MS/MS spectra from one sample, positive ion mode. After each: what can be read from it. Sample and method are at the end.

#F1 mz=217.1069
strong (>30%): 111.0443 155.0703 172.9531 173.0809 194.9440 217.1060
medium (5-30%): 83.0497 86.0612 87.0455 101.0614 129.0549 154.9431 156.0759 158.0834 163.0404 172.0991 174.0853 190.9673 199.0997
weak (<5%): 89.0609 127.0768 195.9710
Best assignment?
Fragments with one fitting formula: 111.0443 C6H7O2+, 83.0497 C5H7O+. No formula scored well. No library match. Elutes at 0.7 min.

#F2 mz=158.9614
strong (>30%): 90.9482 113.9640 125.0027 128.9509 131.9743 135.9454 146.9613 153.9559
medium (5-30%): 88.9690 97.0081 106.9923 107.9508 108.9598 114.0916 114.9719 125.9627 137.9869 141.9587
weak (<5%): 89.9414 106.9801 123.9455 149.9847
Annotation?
Likely inorganic or metal-containing ion. Confidence 0.80. Elutes at 0.8 min.

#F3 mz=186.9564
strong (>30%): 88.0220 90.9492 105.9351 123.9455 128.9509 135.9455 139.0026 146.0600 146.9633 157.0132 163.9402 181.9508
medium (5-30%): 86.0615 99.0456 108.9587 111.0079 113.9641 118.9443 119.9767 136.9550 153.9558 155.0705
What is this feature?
Likely inorganic or metal-containing ion. Confidence 0.80. Elutes at 0.7 min.

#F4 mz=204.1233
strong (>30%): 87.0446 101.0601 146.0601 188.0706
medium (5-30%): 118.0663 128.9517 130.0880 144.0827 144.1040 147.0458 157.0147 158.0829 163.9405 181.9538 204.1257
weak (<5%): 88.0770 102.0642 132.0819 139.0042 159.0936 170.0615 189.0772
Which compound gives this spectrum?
Best ion formula, uncertain: C9H18NO4+. Some main peaks are unassigned, so the spectrum may be mixed. Elutes at 0.7 min.

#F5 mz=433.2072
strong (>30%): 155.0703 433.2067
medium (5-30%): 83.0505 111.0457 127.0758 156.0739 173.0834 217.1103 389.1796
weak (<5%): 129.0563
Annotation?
[2M+H]+ of C10H16O5; best candidate, uncertain: Lactone G (AA-DEG), O=C1CCCCC(=O)OCCOCCO1. This ion alone may not settle the call. Confidence 0.70. Elutes at 0.7 min.

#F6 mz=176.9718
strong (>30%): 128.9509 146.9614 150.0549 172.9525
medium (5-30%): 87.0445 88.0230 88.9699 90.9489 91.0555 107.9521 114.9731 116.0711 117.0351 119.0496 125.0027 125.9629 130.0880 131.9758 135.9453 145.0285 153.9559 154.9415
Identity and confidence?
Probably not a sample metabolite as such: iron adduct ion, FeC3H7NO4+. Confidence 0.94. Elutes at 0.7 min.

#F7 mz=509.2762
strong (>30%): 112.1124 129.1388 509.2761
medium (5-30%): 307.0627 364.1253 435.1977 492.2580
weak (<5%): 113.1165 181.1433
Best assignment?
C28H37N4O5+; most likely C28H36N4O5 as [M+H]+. No structure assigned. This scan alone may not settle the call. Confidence 0.90. Elutes at 0.7 min.

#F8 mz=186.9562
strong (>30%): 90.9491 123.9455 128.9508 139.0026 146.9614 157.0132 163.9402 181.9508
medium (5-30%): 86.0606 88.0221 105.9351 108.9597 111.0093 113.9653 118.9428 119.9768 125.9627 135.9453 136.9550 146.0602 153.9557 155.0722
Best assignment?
Likely inorganic or metal-containing ion. Confidence 0.65. Elutes at 0.8 min.

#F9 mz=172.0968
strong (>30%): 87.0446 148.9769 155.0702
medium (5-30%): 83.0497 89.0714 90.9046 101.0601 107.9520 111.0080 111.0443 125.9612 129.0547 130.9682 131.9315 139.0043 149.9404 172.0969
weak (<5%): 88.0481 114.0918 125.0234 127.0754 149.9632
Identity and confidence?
Neutral losses: NH3 to 155.0702. Best ion formula, uncertain: C8H14NO3+. May be an in-source fragment. Confidence 0.80. Elutes at 0.8 min.

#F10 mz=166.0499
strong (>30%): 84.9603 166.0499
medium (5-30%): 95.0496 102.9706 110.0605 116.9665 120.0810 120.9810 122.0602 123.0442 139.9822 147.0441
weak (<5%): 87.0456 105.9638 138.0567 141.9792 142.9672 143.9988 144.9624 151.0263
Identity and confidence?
Likely metal adduct ion. Confidence 0.65. Elutes at 0.8 min.

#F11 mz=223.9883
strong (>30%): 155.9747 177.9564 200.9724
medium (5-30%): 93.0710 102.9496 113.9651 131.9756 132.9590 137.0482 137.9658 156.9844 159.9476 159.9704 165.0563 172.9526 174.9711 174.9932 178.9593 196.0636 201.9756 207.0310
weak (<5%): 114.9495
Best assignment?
Likely inorganic or metal-containing ion. Confidence 0.80. Elutes at 0.8 min.

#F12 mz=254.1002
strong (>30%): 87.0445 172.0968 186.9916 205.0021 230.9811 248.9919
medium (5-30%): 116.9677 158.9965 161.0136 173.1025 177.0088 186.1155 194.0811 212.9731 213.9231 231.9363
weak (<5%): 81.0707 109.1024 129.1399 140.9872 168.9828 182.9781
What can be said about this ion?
C10H17NNaO5+; most likely C10H17NO5 as [M+Na]+. No structure assigned. Some main peaks are unassigned, so the spectrum may be mixed. Elutes at 0.7 min.

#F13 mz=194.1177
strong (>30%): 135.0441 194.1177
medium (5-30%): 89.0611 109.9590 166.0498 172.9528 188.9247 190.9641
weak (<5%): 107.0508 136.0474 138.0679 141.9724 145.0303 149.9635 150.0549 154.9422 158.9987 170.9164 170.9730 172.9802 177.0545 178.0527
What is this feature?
Neutral losses: C3H9N to 135.0441. The ion is C11H16NO2+. This scan alone may not settle the call. Elutes at 0.7 min.

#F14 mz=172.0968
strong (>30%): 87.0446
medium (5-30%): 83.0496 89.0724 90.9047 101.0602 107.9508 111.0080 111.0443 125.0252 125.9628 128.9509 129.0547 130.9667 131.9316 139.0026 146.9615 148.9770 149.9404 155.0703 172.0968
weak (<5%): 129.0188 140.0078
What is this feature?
Neutral losses: NH3 to 155.0703. Best ion formula, uncertain: C8H14NO3+. May be an in-source fragment. Confidence 0.80. Elutes at 0.7 min.

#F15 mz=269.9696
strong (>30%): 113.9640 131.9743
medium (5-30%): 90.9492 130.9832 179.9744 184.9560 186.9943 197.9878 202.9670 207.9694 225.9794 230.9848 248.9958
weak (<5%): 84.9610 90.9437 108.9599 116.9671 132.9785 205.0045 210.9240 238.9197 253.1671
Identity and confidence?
Likely inorganic or metal-containing ion. Confidence 0.80. Elutes at 0.7 min.

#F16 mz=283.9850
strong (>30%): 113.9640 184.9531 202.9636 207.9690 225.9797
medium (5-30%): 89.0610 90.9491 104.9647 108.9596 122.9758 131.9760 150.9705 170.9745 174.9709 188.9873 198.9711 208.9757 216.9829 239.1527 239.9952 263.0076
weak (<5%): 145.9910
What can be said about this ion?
Likely inorganic or metal-containing ion. Confidence 0.80. Elutes at 0.8 min.

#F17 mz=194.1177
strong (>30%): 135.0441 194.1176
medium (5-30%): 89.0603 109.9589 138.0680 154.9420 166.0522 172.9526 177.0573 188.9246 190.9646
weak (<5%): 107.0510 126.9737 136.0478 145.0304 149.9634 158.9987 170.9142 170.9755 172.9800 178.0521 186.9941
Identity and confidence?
Neutral losses: C3H9N to 135.0441. The ion is C11H16NO2+. This scan alone may not settle the call. Elutes at 0.8 min.

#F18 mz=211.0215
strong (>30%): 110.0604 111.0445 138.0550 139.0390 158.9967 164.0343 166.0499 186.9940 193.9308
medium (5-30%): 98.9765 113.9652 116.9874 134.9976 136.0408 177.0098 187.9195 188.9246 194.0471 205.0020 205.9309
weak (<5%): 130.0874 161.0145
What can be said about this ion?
The ion is C7H8NaO6+. This ion alone may not settle the call. Some main peaks are unassigned, so the spectrum may be mixed. Elutes at 0.8 min.

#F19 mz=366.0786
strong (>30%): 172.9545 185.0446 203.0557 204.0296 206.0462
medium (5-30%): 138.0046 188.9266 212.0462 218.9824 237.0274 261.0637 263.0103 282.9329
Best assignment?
Candidate ion formulas, none certain: C12H20N3O6S2+, score 0.13. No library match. Elutes at 0.8 min.

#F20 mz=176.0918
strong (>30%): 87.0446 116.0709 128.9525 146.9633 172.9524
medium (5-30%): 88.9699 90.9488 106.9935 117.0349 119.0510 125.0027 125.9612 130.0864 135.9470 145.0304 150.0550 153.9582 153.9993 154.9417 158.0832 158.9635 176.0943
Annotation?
Neutral losses: CH2O2 to 130.0864, C2H4O2 to 116.0709. C7H14NO4+; most likely C7H13NO4 as [M+H]+. No structure assigned. Some main peaks are unassigned, so the spectrum may be mixed. Elutes at 0.7 min.

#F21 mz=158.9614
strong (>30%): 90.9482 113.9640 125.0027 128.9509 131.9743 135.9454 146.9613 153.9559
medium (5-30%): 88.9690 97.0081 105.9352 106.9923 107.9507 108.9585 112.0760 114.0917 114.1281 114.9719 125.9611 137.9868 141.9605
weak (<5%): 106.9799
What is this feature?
Likely inorganic or metal-containing ion. Confidence 0.80. Elutes at 0.7 min.

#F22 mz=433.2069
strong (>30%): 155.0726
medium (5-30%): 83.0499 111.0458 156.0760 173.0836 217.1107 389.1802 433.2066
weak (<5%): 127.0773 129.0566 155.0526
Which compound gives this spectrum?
Best ion formula, uncertain: C20H33O10+. This ion alone may not settle the call. Some main peaks are unassigned, so the spectrum may be mixed. Elutes at 0.8 min.

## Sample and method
Organism or sample type: Zea mays
Acquired on: Q-Exactive
Study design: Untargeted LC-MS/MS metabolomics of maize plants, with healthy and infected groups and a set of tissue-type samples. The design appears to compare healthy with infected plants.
Method: Q-Exactive LC-MS/MS
Data set: 3D-Maize I
MassIVE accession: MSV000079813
